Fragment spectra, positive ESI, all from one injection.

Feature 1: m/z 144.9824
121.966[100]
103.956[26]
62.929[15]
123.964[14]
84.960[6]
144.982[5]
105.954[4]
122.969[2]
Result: Likely inorganic or metal-containing ion. Eluted at 168 s.

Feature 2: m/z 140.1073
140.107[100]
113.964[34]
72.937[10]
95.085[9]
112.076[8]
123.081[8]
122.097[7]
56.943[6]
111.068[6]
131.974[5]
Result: Precursor loses NH3 to 123.081, H2O to 122.097, C2H4 to 112.076, CH3NO to 95.085. Peaks explained: 123.081 C8H11O+, 122.097 C8H12N+, 112.076 C6H10NO+, 95.085 C7H11+. Ion formula probably C8H14NO+. Eluted at 168 s.

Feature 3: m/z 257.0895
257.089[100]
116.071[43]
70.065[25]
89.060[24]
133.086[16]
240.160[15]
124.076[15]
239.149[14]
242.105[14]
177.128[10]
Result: Likely formula C12H14N2O3 ([M+Na]+, ion C12H14N2NaO3+). This ion alone may not settle the call. Eluted at 168 s.

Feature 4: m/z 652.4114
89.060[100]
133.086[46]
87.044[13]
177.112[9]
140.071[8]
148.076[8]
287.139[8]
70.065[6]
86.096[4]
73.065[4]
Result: Fragment formulas: 177.112 C8H17O4+, 133.086 C6H13O3+, 89.060 C4H9O2+, 87.044 C4H7O2+. [M+NH4]+ of C28H58O15, probably HO-PEG14-OH, OCCOCCOCCOCCOCCOCCOCCOCCOCCOCCOCCOCCOCCOCCO. Likely class: Organooxygen compounds. Eluted at 172 s.
Possible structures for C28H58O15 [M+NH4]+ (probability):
- 82% HO-PEG14-OH, OCCOCCOCCOCCOCCOCCOCCOCCOCCOCCOCCOCCOCCOCCO
- 18% other

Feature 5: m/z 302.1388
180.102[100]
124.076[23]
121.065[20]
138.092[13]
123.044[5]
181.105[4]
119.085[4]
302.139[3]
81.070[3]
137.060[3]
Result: Assigned ions: 180.102 C10H14NO2+, 138.092 C8H12NO+, 124.076 C7H10NO+, 123.044 C7H7O2+, 121.065 C8H9O+. Tentatively Dihydro-N-Caffeoyltyramine, O=C(CCc1ccc(O)c(O)c1)NCCc1ccc(O)cc1 (C17H19NO4, [M+H]+). Eluted at 173 s.
Possible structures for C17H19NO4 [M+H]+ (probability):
- 66% Dihydro-N-Caffeoyltyramine, O=C(CCc1ccc(O)c(O)c1)NCCc1ccc(O)cc1
- 12% O=CN1CCC2=C(CCC(=O)C2)C1Cc1ccc(O)c(O)c1
- 22% other

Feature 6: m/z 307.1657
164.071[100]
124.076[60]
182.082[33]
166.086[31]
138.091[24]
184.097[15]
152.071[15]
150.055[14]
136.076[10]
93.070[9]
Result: The ion is C16H23N2O4+. A better scan would help confirm this. Eluted at 173 s.

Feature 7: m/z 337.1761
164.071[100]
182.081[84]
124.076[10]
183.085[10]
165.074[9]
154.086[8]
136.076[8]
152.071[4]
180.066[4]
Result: Likely formula C17H24N2O5 ([M+H]+, ion C17H25N2O5+). A better scan would help confirm this. Eluted at 176 s.

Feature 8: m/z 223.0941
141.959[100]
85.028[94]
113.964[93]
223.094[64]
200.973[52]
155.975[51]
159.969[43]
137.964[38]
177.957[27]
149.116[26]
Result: Ion formula probably C10H16NaO4+. A better scan would help confirm this. Some main peaks are unassigned, so the spectrum may be mixed. Eluted at 176 s.

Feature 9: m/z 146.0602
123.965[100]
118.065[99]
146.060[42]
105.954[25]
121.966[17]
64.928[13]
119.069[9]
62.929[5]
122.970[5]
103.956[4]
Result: Precursor loses CO to 118.065. The ion is C9H8NO+. Some main peaks are unassigned, so the spectrum may be mixed. Eluted at 177 s.

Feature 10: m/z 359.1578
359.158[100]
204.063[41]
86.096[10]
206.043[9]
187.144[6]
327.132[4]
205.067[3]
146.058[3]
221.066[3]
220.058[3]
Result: Likely formula C17H24N2O5 ([M+Na]+, ion C17H24N2NaO5+). A better scan would help confirm this. Eluted at 177 s.

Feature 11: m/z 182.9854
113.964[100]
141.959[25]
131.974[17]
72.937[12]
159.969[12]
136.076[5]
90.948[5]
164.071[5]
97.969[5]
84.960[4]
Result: Likely inorganic or metal-containing ion. Eluted at 178 s.

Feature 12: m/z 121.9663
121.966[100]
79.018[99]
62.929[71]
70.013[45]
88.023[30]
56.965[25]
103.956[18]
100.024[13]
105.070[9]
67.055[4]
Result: Precursor loses H2O to 103.956. No formula scored well. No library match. Eluted at 178 s.

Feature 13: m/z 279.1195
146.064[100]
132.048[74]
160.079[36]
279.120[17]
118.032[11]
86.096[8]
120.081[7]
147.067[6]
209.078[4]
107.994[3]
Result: By mass alone: 86.096 C5H12N+. Tentative formulas, best first: C11H23N2O2S2+, score 0.47. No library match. Eluted at 182 s.

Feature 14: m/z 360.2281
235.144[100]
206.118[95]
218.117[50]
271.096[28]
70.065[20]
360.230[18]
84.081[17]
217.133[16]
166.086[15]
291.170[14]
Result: Ion formula probably C20H30N3O3+. This ion alone may not settle the call. Eluted at 182 s.

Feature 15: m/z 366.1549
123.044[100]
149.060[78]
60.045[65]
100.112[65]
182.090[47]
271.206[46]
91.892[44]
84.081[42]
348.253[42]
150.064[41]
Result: Assigned ions: 149.060 C9H9O2+, 123.044 C7H7O2+, 100.112 C6H14N+, 84.081 C5H10N+, 60.045 C2H6NO+. Ion formula probably C18H24NO7+. Eluted at 183 s.

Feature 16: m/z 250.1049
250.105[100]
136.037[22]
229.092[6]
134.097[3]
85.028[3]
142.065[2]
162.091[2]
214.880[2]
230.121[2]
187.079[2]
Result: Fragment formulas: 162.091 C10H12NO+, 142.065 C10H8N+, 136.037 C5H7NNaO2+, 134.097 C9H12N+, 85.028 C4H5O2+. Ion formula probably C11H17NNaO4+. Eluted at 184 s.

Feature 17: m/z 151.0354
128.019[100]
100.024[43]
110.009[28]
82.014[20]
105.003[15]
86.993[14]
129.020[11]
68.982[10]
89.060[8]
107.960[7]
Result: Probably not a sample metabolite as such: magnesium adduct ion, MgC5H7N2O2+. Eluted at 185 s.

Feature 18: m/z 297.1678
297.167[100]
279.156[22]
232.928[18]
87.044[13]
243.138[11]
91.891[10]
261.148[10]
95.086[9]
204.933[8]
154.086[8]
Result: Precursor loses H2O to 279.156. Ion formula probably C14H26NaO5+. This spectrum alone may not be enough to confirm it. Eluted at 185 s.

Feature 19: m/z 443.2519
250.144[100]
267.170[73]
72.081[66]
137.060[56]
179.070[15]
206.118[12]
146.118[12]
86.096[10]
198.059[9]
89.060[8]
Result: Fragments: 267.170 C14H23N2O3+, 250.144 C14H20NO3+, 137.060 C8H9O2+, 72.081 C4H10N+. Likely formula C25H34N2O5 ([M+H]+, ion C25H35N2O5+). Eluted at 186 s.

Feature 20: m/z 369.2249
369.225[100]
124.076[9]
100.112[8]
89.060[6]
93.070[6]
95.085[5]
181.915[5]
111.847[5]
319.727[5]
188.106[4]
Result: The ion is C18H34NaO6+. This ion alone may not settle the call. Eluted at 188 s.

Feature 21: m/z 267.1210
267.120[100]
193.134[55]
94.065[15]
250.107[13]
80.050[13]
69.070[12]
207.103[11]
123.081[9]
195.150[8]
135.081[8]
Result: Ion formula probably C12H20NaO5+. This ion alone may not settle the call. Eluted at 188 s.

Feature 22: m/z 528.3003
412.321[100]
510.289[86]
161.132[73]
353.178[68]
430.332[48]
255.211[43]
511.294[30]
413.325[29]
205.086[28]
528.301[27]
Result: Precursor loses H2O to 510.289. By mass alone: 161.132 C12H17+. No formula scored well. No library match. Eluted at 190 s.

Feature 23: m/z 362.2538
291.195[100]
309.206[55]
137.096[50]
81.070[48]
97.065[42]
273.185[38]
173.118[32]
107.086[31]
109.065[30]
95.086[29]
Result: Fragments: 309.206 C18H29O4+, 291.195 C18H27O3+. [M+NH4]+ of C18H32O6; a weak lead is delta14-9-PhytoF, CCC(O)C=CC(O)C1CC(O)C(CCCCCCCC(=O)O)O1 or something close to it. Eluted at 192 s.
Possible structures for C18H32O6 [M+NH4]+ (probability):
- 13% delta14-10-PhytoF, CCC(O)C=CC1OC(C(O)CCCCCCCC(=O)O)CC1O
- 9% delta14-9-PhytoF, CCC(O)C=CC(O)C1CC(O)C(CCCCCCCC(=O)O)O1
- 4% delta10-13-PhytoF, CCC1OC(C(O)C=CC(O)CCCCCCCC(=O)O)CC1O
- 4% FA 18:2+4O, CCC(O)C1CC(O)C(C=CC(O)CCCCCCCC(=O)O)O1
- 70% other

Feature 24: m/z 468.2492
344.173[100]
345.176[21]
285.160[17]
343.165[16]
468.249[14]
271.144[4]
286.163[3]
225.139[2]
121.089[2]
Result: Tentative formulas, best first: C26H34N3O5+, score 0.68. Top candidate: [M+H]+ of C26H33N3O5. Assuming C26H34N3O5+: assigned ions: 343.165 C19H23N2O4+, 285.160 C17H21N2O2+. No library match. Eluted at 193 s.

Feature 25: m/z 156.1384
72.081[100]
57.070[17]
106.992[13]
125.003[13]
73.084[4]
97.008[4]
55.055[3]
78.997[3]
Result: Assigned ions: 72.081 C4H10N+, 57.070 C4H9+. Likely formula C9H17NO ([M+H]+, ion C9H18NO+). Eluted at 193 s.

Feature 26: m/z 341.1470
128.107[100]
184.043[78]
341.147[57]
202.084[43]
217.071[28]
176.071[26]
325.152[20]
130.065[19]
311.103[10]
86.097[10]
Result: Assigned ions: 202.084 C10H13NNaO2+, 176.071 C10H10NO2+, 130.065 C9H8N+, 128.107 C7H14NO+, 86.097 C5H12N+. Ion formula probably C17H22N2NaO4+. Eluted at 194 s.
Possible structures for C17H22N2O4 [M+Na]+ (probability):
- 19% O=C(C=Cc1ccc2c(c1)OCO2)NCCCN1CCOCC1
- 81% other

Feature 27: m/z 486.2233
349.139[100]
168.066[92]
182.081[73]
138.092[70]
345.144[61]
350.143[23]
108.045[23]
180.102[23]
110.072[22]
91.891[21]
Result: By mass alone: 168.066 C8H10NO3+, 138.092 C8H12NO+, 108.045 C6H6NO+. Tentative formulas, best first: C25H32N3O7+, score 0.49. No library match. Eluted at 195 s.

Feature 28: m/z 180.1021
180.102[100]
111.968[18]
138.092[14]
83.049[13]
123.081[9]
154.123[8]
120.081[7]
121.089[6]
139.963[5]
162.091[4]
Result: Precursor loses H2O to 162.091, C2H2O to 138.092, C2H4O2 to 120.081. Fragment formulas: 138.092 C8H12NO+, 123.081 C8H11O+, 120.081 C8H10N+, 83.049 C5H7O+. Ion formula probably C10H14NO2+. Eluted at 196 s.

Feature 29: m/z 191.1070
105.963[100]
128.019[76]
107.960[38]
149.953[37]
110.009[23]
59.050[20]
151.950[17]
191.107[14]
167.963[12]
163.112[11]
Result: Precursor loses CO to 163.112. Ion formula probably C12H15O2+. This ion alone may not settle the call. Some main peaks are unassigned, so the spectrum may be mixed. Eluted at 196 s.

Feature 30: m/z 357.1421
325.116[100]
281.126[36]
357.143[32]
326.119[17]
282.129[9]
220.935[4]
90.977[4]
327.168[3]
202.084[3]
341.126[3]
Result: Precursor loses CH4O to 325.116. Assigned ions: 325.116 C16H18N2NaO4+, 281.126 C15H18N2NaO2+. Likely formula C17H22N2O5 ([M+Na]+, ion C17H22N2NaO5+). Eluted at 196 s.

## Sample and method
Source: Homo sapiens
Instrument: Q Exactive
Study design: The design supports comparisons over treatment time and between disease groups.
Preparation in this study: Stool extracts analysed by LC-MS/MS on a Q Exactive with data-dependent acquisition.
Time: week 15
Clinical group: ulcerative colitis
Material: feces
Dataset: Untargeted Metabolomics Samples UCSD
MassIVE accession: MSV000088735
